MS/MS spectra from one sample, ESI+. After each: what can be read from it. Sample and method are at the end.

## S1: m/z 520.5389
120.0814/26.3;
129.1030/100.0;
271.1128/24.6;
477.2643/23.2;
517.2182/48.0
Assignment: Fragments with one fitting formula: 129.1030 C6H13N2O+, 120.0814 C8H10N+. No confident formula. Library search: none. Elutes at 212 s.

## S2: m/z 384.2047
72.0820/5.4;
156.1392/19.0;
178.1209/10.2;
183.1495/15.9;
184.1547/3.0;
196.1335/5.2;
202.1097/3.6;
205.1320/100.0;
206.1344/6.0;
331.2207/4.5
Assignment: Fragments with one fitting formula: 156.1392 C9H18NO+, 72.0820 C4H10N+. No confident formula. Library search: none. Elutes at 217 s.

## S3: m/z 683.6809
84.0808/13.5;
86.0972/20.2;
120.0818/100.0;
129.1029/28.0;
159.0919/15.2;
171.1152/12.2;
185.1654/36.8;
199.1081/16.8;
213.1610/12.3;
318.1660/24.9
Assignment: Fragments with one fitting formula: 159.0919 C10H11N2+, 120.0818 C8H10N+, 86.0972 C5H12N+, 84.0808 C5H10N+. Ranked ion formulas (unconfirmed): C46H87N2O+ (46% of fragment height). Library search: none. Elutes at 243 s.

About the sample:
Species: Mus musculus
Acquired on: impact
Preparation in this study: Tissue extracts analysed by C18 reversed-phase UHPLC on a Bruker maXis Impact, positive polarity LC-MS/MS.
Material: uterus
Method: C18 RP-UHPLC positive maXis Impact
Repository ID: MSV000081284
